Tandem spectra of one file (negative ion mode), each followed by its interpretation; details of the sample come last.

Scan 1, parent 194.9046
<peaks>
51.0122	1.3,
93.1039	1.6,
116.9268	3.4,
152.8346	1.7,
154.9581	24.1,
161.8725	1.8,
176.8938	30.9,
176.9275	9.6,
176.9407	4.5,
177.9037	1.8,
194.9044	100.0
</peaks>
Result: Likely inorganic or metal-containing ion. RT = 1026 s CE 35.

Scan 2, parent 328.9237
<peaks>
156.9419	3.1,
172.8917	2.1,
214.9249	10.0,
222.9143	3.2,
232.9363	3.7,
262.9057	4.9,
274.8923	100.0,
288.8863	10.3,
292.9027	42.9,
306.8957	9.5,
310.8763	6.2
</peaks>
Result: Likely inorganic or metal-containing ion. RT = 1036 s CE 35.

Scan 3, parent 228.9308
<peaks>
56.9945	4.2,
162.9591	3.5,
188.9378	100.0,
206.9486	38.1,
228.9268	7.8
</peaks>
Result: Likely inorganic or metal-containing ion. RT = 1037 s CE 35.

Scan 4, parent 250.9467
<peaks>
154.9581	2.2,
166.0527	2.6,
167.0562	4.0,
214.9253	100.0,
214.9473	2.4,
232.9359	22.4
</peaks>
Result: Likely inorganic or metal-containing ion. RT = 1040 s CE 35.

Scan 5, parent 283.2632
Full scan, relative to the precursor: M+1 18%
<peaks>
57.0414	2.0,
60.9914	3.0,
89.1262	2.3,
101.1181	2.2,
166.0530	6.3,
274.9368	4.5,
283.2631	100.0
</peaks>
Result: Ion formula probably C18H35O2-. RT = 1043 s CE 35.

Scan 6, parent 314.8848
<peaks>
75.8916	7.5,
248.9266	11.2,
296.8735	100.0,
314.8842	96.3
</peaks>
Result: Likely inorganic or metal-containing ion. This scan alone may not settle the call. RT = 1043 s CE 35.

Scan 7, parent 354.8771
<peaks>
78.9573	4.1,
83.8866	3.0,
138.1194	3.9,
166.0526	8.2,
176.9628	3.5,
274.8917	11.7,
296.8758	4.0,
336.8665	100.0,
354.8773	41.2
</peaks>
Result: Likely inorganic or metal-containing ion. RT = 1044 s CE 35.

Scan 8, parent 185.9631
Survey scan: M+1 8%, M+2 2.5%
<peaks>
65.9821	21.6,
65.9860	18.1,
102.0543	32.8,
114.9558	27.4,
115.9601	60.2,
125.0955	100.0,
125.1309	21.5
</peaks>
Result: Likely inorganic or metal-containing ion. This scan alone may not settle the call. RT = 1047 s CE 35.

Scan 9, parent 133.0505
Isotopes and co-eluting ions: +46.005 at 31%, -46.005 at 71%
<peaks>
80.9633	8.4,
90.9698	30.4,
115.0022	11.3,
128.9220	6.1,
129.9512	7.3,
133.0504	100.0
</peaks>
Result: Ion formula probably C5H9O4-. RT = 1050 s CE 35.

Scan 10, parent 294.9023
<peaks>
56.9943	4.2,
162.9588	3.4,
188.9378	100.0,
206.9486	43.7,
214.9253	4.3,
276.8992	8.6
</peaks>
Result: Likely inorganic or metal-containing ion. RT = 1050 s CE 35.

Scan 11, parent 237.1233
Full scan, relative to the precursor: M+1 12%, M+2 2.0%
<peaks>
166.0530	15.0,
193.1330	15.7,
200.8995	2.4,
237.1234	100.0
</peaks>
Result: Ion formula probably C12H17N2O3-. RT = 1054 s CE 35.

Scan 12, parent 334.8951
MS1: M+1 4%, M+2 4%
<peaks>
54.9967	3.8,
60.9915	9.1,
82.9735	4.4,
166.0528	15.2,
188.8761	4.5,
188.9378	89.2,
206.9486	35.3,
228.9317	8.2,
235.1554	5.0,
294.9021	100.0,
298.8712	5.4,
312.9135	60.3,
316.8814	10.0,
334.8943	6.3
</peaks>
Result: Likely inorganic or metal-containing ion. RT = 1060 s CE 35.

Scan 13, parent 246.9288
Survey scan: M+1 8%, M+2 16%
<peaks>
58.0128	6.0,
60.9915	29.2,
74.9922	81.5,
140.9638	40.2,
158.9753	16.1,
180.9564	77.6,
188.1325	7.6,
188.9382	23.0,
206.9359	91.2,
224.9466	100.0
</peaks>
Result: Likely inorganic or metal-containing ion. RT = 1061 s CE 35.

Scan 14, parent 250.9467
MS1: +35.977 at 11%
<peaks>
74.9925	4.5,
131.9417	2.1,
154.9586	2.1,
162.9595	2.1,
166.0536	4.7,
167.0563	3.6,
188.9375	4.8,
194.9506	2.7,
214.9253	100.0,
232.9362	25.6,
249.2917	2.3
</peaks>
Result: Likely inorganic or metal-containing ion. RT = 1064 s CE 35.

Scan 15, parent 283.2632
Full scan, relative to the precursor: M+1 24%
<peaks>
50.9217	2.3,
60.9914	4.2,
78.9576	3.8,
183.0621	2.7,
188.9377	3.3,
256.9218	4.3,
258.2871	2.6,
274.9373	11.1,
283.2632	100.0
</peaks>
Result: The ion is C18H35O2-. RT = 1068 s CE 35.

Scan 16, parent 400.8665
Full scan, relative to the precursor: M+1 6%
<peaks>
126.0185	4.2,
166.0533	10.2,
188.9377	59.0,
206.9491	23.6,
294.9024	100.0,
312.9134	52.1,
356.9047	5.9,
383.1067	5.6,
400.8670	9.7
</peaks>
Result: Likely inorganic or metal-containing ion. RT = 1068 s CE 35.

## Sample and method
Species: Mus musculus
Acquired on: Thermo Q Exactive Orbitrap
Study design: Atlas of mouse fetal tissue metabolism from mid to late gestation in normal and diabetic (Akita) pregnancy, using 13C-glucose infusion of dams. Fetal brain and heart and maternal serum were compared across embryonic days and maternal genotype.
This injection: genotype: wild type dam; health: normal pregnancy (euglycemic); material: fetal brain; treatment: 13C-glucose infusion of dam for 3 hours; time: embryonic day 15
Data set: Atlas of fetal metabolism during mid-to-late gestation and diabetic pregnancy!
